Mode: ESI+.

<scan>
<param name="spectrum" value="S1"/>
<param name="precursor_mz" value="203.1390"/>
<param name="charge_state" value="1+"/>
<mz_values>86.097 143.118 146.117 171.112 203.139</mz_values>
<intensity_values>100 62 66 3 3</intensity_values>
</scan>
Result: [M+H]+ of C9H18N2O3; a weak lead is methyl (2S)-2-[(2-aminoacetyl)amino]-4-methylpentanoate, COC(=O)C(CC(C)C)NC(=O)CN or something close to it. Likely class: Carboxylic acids and derivatives. Eluted at 180 s.
Ranked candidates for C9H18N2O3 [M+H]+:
  0.66 methyl (2S)-2-[(2-aminoacetyl)amino]-4-methylpentanoate, COC(=O)C(CC(C)C)NC(=O)CN
  0.03 methyl (2S,3S)-2-[(2-aminoacetyl)amino]-3-methylpentanoate, CCC(C)C(NC(=O)CN)C(=O)OC
  0.31 none of these
Peak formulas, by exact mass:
  86.097 C5H12N+
  143.118 C7H15N2O+
  146.117 C7H16NO2+
  203.139 precursor

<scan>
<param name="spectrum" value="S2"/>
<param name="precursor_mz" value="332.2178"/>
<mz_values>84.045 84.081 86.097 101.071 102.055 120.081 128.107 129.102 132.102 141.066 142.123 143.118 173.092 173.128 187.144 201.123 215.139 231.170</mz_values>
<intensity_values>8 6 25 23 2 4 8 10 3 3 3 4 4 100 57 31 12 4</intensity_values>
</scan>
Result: Likely formula C15H29N3O5 ([M+H]+, ion C15H30N3O5+). Eluted at 181 s.
Ranked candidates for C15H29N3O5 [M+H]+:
  0.20 Thr-Val-Leu, CC(C)CC(NC(=O)C(NC(=O)C(N)C(C)O)C(C)C)C(=O)O
  0.14 Thr-Val-Ile, CCC(C)C(NC(=O)C(NC(=O)C(N)C(C)O)C(C)C)C(=O)O
  0.66 none of these
Peak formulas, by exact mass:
  84.045 C4H6NO+
  84.081 C5H10N+
  86.097 C5H12N+
  101.071 C4H9N2O+
  120.081 C8H10N+
  128.107 C7H14NO+
  129.102 C6H13N2O+
  143.118 C7H15N2O+
  173.128 C8H17N2O2+
  187.144 C9H19N2O2+
  201.123 C9H17N2O3+
  215.139 C10H19N2O3+

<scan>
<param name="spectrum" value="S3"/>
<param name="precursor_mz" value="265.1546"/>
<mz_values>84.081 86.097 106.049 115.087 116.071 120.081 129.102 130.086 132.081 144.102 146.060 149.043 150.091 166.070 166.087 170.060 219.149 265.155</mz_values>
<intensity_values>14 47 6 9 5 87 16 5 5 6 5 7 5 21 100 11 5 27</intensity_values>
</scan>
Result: Likely formula C14H20N2O3 ([M+H]+, ion C14H21N2O3+). Likely class: Carboxylic acids and derivatives. Eluted at 184 s.
Peak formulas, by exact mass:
  84.081 C5H10N+
  86.097 C5H12N+
  106.049 C3H8NO3+
  115.087 C5H11N2O+
  116.071 C5H10NO2+
  120.081 C8H10N+
  129.102 C6H13N2O+
  130.086 C6H12NO2+
  132.081 C9H10N+
  144.102 C7H14NO2+
  146.060 C9H8NO+
  150.091 C9H12NO+
  166.087 C9H12NO2+
  170.060 C11H8NO+
  219.149 C13H19N2O+
  265.155 precursor

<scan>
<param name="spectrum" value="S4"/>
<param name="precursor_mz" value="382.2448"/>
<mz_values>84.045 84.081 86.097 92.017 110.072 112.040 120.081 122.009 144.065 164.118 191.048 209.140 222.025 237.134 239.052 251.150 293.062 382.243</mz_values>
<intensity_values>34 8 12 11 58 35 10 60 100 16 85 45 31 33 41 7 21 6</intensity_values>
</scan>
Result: By mass alone: 164.118 C9H14N3+, 144.065 C6H10NO3+, 120.081 C8H10N+, 112.040 C5H6NO2+, 110.072 C5H8N3+, 86.097 C5H12N+, 84.081 C5H10N+, 84.045 C4H6NO+. Commonly read as 110.072 (histidine immonium), 84.045 (glutamate or glutamine fragment), though other structures fit. No formula scored well. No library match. Eluted at 184 s.

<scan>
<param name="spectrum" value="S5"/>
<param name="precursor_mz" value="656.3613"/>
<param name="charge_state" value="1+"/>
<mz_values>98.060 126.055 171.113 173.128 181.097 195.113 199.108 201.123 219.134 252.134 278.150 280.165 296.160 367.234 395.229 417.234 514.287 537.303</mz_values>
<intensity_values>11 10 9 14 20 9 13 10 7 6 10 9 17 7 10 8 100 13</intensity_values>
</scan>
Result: By mass alone: 173.128 C8H17N2O2+, 171.113 C8H15N2O2+, 126.055 C6H8NO2+, 98.060 C5H8NO+. No formula scored well. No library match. Eluted at 184 s.

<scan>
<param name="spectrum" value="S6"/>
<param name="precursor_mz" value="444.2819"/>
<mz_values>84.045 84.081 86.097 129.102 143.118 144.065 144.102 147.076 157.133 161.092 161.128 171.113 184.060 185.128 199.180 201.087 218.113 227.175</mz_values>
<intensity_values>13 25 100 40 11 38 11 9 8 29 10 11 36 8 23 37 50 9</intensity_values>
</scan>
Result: Best ion formula, uncertain: C20H38N5O6+. Eluted at 186 s.
Peak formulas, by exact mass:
  84.045 C4H6NO+
  84.081 C5H10N+
  86.097 C5H12N+
  129.102 C6H13N2O+
  143.118 C7H15N2O+
  144.065 C6H10NO3+
  144.102 C7H14NO2+
  147.076 C5H11N2O3+
  157.133 C8H17N2O+
  161.092 C6H13N2O3+
  161.128 C7H17N2O2+
  171.113 C8H15N2O2+
  184.060 C8H10NO4+
  185.128 C9H17N2O2+
  199.180 C11H23N2O+
  201.087 C8H13N2O4+
  218.113 C8H16N3O4+
  227.175 C12H23N2O2+

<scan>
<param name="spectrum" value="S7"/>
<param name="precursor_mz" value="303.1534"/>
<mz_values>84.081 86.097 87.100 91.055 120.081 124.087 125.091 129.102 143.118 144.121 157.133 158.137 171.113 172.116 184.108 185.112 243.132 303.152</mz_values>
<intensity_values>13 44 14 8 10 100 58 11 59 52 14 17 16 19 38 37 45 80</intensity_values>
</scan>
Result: Precursor loses C2H4O2 to 243.132, C5H8O4 to 171.113. By mass alone: 171.113 C8H15N2O2+, 157.133 C8H17N2O+, 143.118 C7H15N2O+, 129.102 C6H13N2O+, 124.087 C6H10N3+, 120.081 C8H10N+, 91.055 C7H7+, 86.097 C5H12N+, 84.081 C5H10N+. Commonly read as 86.097 (leucine or isoleucine immonium), though other structures fit. No formula scored well. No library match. Eluted at 188 s.

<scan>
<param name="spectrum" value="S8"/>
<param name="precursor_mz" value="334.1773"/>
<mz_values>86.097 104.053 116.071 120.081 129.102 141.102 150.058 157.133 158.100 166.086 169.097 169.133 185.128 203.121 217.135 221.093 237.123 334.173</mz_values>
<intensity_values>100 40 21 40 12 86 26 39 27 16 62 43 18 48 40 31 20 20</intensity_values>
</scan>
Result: By mass alone: 169.133 C9H17N2O+, 169.097 C8H13N2O2+, 157.133 C8H17N2O+, 141.102 C7H13N2O+, 129.102 C6H13N2O+, 120.081 C8H10N+, 116.071 C5H10NO2+, 86.097 C5H12N+. Commonly read as 120.081 (phenylalanine immonium), 86.097 (leucine or isoleucine immonium), though other structures fit. No formula scored well. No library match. Eluted at 190 s.

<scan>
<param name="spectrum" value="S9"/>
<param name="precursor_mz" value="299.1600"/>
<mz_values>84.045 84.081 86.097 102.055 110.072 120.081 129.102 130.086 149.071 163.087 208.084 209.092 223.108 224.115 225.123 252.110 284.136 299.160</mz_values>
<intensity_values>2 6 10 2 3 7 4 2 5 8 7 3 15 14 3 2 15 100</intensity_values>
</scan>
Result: Best ion formula, uncertain: C14H23N2O5+. This ion alone may not settle the call. Eluted at 192 s.
Peak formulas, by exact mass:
  84.045 C4H6NO+
  84.081 C5H10N+
  86.097 C5H12N+
  102.055 C4H8NO2+
  120.081 C8H10N+
  129.102 C6H13N2O+
  130.086 C6H12NO2+
  149.071 C8H9N2O+
  163.087 C9H11N2O+
  208.084 C10H12N2O3+•
  209.092 C10H13N2O3+
  223.108 C11H15N2O3+
  224.115 C11H16N2O3+•
  225.123 C11H17N2O3+
  252.110 C12H16N2O4+•
  284.136 C13H20N2O5+•
  299.160 precursor

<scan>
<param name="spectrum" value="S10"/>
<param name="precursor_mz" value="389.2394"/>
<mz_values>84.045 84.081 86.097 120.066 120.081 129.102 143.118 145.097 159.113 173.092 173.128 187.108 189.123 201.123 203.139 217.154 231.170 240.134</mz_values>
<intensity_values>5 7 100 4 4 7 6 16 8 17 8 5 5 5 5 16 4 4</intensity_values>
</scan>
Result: Likely formula C17H32N4O6 ([M+H]+, ion C17H33N4O6+). Eluted at 194 s.
Peak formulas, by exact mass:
  84.045 C4H6NO+
  84.081 C5H10N+
  86.097 C5H12N+
  129.102 C6H13N2O+
  143.118 C7H15N2O+
  145.097 C6H13N2O2+
  159.113 C7H15N2O2+
  173.092 C7H13N2O3+
  173.128 C8H17N2O2+
  187.108 C8H15N2O3+
  189.123 C8H17N2O3+
  201.123 C9H17N2O3+
  203.139 C9H19N2O3+
  217.154 C10H21N2O3+
  240.134 C11H18N3O3+

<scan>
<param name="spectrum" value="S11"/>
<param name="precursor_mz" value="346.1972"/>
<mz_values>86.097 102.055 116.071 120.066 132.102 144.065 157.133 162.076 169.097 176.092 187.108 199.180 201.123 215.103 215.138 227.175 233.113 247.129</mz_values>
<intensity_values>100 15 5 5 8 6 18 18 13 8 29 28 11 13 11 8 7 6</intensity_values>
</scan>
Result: Likely formula C15H27N3O6 ([M+H]+, ion C15H28N3O6+). A better scan would help confirm this. Eluted at 195 s.
Peak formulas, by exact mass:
  86.097 C5H12N+
  102.055 C4H8NO2+
  116.071 C5H10NO2+
  120.066 C4H10NO3+
  132.102 C6H14NO2+
  144.065 C6H10NO3+
  157.133 C8H17N2O+
  162.076 C6H12NO4+
  169.097 C8H13N2O2+
  176.092 C7H14NO4+
  187.108 C8H15N2O3+
  199.180 C11H23N2O+
  201.123 C9H17N2O3+
  215.103 C9H15N2O4+
  215.138 C10H19N2O3+
  227.175 C12H23N2O2+
  233.113 C9H17N2O5+
  247.129 C10H19N2O5+

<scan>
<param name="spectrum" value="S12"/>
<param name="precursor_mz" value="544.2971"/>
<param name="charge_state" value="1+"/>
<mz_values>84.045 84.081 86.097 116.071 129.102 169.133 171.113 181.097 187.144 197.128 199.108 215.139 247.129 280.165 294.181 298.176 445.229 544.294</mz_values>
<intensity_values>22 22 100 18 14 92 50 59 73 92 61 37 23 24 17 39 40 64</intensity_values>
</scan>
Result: By mass alone: 171.113 C8H15N2O2+, 169.133 C9H17N2O+, 129.102 C6H13N2O+, 116.071 C5H10NO2+, 86.097 C5H12N+, 84.081 C5H10N+, 84.045 C4H6NO+. Commonly read as 86.097 (leucine or isoleucine immonium), 84.081 (lysine or pipecolate immonium), 84.045 (glutamate or glutamine fragment), though other structures fit. Ranked ion formulas (unconfirmed): C24H42N5O9+ (100% of fragment height). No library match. Eluted at 196 s.

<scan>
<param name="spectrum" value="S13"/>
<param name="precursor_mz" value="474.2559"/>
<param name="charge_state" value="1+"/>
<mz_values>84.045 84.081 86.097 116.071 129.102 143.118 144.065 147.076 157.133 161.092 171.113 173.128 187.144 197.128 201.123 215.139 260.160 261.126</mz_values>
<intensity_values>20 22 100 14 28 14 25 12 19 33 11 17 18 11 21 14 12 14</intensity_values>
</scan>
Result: Likely formula C20H35N5O8 ([M+H]+, ion C20H36N5O8+). A better scan would help confirm this. Eluted at 198 s.
Peak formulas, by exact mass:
  84.045 C4H6NO+
  84.081 C5H10N+
  86.097 C5H12N+
  116.071 C5H10NO2+
  129.102 C6H13N2O+
  143.118 C7H15N2O+
  144.065 C6H10NO3+
  147.076 C5H11N2O3+
  157.133 C8H17N2O+
  161.092 C6H13N2O3+
  171.113 C8H15N2O2+
  173.128 C8H17N2O2+
  187.144 C9H19N2O2+
  197.128 C10H17N2O2+
  201.123 C9H17N2O3+
  215.139 C10H19N2O3+
  260.160 C11H22N3O4+

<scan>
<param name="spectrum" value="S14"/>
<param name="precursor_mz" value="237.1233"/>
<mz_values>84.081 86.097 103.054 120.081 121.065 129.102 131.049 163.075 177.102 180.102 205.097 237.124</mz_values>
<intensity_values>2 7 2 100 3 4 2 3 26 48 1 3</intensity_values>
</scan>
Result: [M+H]+ of C12H16N2O3; probably methyl (2S)-2-[(2-aminoacetyl)amino]-3-phenylpropanoate, COC(=O)C(Cc1ccccc1)NC(=O)CN or a near isomer. Likely class: Carboxylic acids and derivatives. Eluted at 201 s.
Ranked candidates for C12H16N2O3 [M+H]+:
  0.75 methyl (2S)-2-[(2-aminoacetyl)amino]-3-phenylpropanoate, COC(=O)C(Cc1ccccc1)NC(=O)CN
  0.25 none of these
Peak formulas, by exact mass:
  86.097 C5H12N+
  120.081 C8H10N+
  129.102 C6H13N2O+
  177.102 C10H13N2O+
  180.102 C10H14NO2+
  237.124 precursor

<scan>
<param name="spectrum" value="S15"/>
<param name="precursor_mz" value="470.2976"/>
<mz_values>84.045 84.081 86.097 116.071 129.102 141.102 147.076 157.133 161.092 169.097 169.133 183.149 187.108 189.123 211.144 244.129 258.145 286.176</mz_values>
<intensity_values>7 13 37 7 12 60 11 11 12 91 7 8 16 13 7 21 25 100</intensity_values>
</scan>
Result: Likely formula C22H39N5O6 ([M+H]+, ion C22H40N5O6+). Eluted at 202 s.
Peak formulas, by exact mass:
  84.045 C4H6NO+
  84.081 C5H10N+
  86.097 C5H12N+
  116.071 C5H10NO2+
  129.102 C6H13N2O+
  141.102 C7H13N2O+
  147.076 C5H11N2O3+
  157.133 C8H17N2O+
  161.092 C6H13N2O3+
  169.097 C8H13N2O2+
  169.133 C9H17N2O+
  183.149 C10H19N2O+
  187.108 C8H15N2O3+
  189.123 C8H17N2O3+
  211.144 C11H19N2O2+
  244.129 C10H18N3O4+
  258.145 C11H20N3O4+
  286.176 C13H24N3O4+

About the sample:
Source given for the study: environmental samples
MS platform: Q Exactive
Material: seawater dissolved organic matter
Method: IODA acquisition, positive mode
Project: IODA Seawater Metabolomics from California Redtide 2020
